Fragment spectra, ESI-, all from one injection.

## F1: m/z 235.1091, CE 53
235.109 / 684 C12H15N2O3- (precursor)
91.994 / 304
91.989 / 341
88.041 / 999 C3H6NO2-
76.890 / 190
Result: Ion formula probably C12H15N2O3-. This scan alone may not settle the call. Retention time: 8.6 min.
Ranked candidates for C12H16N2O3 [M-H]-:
- 2-[(3,5-dimethylphenyl)carbamoylamino]propanoic acid, Cc1cc(C)cc(NC(=O)NC(C)C(=O)O)c1, p=0.07
- 2-[(3,4-dimethylphenyl)carbamoylamino]propanoic acid, Cc1ccc(NC(=O)NC(C)C(=O)O)cc1C, p=0.04
- 2-[(2,4-dimethylphenyl)carbamoylamino]propanoic acid, Cc1ccc(NC(=O)NC(C)C(=O)O)c(C)c1, p=0.04
- 2-[(2,6-dimethylphenyl)carbamoylamino]propanoic acid, Cc1cccc(C)c1NC(=O)NC(C)C(=O)O, p=0.04
- other, p=0.81

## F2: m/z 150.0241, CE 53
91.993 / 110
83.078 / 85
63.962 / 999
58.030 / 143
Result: Likely inorganic or metal-containing ion. The spectrum may be mixed. Retention time: 9.8 min.

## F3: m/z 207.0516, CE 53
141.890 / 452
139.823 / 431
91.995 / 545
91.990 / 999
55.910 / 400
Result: Ion formula probably C7H11O7-. This scan alone may not settle the call. Much of the strong signal is not assigned to this ion. Retention time: 10.1 min.

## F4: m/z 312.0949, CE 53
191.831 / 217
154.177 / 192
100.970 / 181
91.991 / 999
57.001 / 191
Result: Tentative formulas, best first: C11H22NO5S2- (52% of fragment height). Retention time: 6.4 min.

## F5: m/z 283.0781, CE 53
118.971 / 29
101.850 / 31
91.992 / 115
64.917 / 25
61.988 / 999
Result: Tentative formulas, best first: C8H15N2O9- (54% of fragment height). Retention time: 7.5 min.

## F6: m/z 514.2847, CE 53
514.283 / 999 C26H44NO7S- (precursor)
124.009 / 53
106.982 / 95
81.954 / 97
80.966 / 130 HO3S-
79.958 / 938
Result: [M-H]- of C26H45NO7S; probably Taurocholic acid, CC(CCC(=O)NCCS(=O)(=O)O)C1CCC2C3C(O)CC4CC(O)CCC4(C)C3CC(O)C12C or a near isomer. Retention time: 6.0 min.
Ranked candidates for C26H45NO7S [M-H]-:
- taurohyocholic acid, CC(CCC(=O)NCCS(=O)(=O)O)C1CCC2C3C(O)C(O)C4CC(O)CCC4(C)C3CCC12C, p=0.07
- Taurocholic acid, CC(CCC(=O)NCCS(=O)(=O)O)C1CCC2C3C(O)CC4CC(O)CCC4(C)C3CC(O)C12C, p=0.06
- CC(CCC(=O)NCCS(=O)(=O)O)C1CCC2C3(O)CCC4CC(O)CCC4(C)C3CC(O)C12C, p=0.04
- other, p=0.83

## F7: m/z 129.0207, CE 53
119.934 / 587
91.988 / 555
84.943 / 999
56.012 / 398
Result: Likely inorganic or metal-containing ion. The spectrum may be mixed. Retention time: 5.9 min.

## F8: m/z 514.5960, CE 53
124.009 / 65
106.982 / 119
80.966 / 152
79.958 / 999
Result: Likely inorganic or metal-containing ion. The spectrum may be mixed. Retention time: 5.8 min.

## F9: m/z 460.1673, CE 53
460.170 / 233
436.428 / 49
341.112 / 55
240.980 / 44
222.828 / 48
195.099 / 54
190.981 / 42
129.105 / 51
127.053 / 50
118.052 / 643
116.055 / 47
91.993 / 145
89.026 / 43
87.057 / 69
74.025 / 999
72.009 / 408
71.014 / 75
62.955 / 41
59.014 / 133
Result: By mass alone: 74.025 C2H4NO2-, 72.009 C2H2NO2-, 71.014 C3H3O2-, 59.014 C2H3O2-. Retention time: 11.1 min.

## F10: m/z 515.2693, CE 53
124.009 / 53
106.982 / 103
81.954 / 156
80.966 / 135 HO3S-
80.958 / 27
79.958 / 999
Result: Ion formula probably C26H43O8S-. The spectrum may be mixed. Retention time: 6.0 min.
Ranked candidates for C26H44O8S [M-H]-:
- CC(CCC(=O)OCCS(=O)(=O)O)C1CCC2C3C(O)CC4CC(O)CCC4(C)C3CC(O)C12C, p=0.22
- CC(CCC(=O)OCCS(=O)(=O)O)C1CCC2C3C(O)C(O)C4CC(O)CCC4(C)C3CCC12C (in silico), p=0.03
- other, p=0.75

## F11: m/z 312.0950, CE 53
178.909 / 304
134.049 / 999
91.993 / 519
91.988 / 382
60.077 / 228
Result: [M+HCOO]- of C10H13N5O4; probably Adenosine, Nc1ncnc2c1ncn2C1OC(CO)C(O)C1O or a near isomer. Much of the strong signal is not assigned to this ion. Retention time: 10.8 min.

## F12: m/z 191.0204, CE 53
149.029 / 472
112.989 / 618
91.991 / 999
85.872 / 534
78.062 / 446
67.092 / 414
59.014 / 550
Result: Ion formula probably C6H7O7-. This scan alone may not settle the call. Retention time: 7.7 min.

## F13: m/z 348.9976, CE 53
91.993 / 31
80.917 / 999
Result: Likely inorganic or metal-containing ion. Retention time: 7.4 min.

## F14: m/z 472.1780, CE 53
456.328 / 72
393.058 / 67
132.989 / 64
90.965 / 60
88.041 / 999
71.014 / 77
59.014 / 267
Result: By mass alone: 71.014 C3H3O2-, 59.014 C2H3O2-. Retention time: 11.3 min.

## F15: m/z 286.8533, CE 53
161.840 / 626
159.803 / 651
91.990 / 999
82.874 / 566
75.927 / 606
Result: Likely inorganic or metal-containing ion. Retention time: 10.7 min.

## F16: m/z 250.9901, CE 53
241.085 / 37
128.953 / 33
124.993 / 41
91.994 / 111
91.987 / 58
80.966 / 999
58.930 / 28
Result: Tentative formulas, best first: C7H8ClN2O4S- (58% of fragment height). Retention time: 8.1 min.

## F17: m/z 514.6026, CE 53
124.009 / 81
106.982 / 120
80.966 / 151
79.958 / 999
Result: Likely inorganic or metal-containing ion. The spectrum may be mixed. Retention time: 7.0 min.

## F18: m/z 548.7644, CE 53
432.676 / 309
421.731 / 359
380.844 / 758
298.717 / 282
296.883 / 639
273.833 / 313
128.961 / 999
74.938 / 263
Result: Likely inorganic or metal-containing ion. Retention time: 10.7 min.

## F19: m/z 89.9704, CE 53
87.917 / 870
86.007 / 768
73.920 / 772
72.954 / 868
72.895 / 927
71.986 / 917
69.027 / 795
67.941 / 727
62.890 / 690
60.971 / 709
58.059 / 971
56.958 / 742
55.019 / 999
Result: Likely inorganic or metal-containing ion. Retention time: 9.2 min.

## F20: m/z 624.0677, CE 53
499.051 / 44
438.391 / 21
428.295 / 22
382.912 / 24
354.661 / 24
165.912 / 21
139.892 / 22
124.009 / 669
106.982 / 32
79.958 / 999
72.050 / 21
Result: Tentative formulas, best first: C17H28N3O16P2S- (65% of fragment height). Retention time: 11.0 min.

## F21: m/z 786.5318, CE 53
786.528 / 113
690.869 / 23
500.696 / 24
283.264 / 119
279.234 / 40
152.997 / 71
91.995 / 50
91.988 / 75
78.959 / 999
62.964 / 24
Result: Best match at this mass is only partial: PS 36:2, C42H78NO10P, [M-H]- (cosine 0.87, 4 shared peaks). Retention time: 7.5 min.

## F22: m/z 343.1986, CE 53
343.198 / 999 C15H27N4O5- (precursor)
260.713 / 125
186.998 / 110
186.126 / 430
183.214 / 100
167.950 / 98
129.105 / 477
115.089 / 170
101.073 / 220
88.041 / 137 C3H6NO2-
87.057 / 650 C3H7N2O-
84.036 / 89
74.025 / 399 C2H4NO2-
58.030 / 132 C2H4NO-
Result: Likely formula C15H28N4O5 ([M-H]-, ion C15H27N4O5-). Retention time: 9.7 min.
Ranked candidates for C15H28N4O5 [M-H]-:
- CC(C)CC(N)C(=O)NC(C)C(=O)NC(C)C(=O)NC(C)C(=O)O, p=0.17
- other, p=0.83

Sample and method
Acquired on: Thermo Q Exactive Orbitrap
Study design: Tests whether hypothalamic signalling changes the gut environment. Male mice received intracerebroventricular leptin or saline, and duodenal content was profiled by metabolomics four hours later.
Sample metadata: run type: pooled QC; chromatography: HILIC; Merck SeQuant ZIC-HILIC (150 x 2.1 mm, 5 µm); treatment group: Quality Control; sample source: Quality Control
Dataset: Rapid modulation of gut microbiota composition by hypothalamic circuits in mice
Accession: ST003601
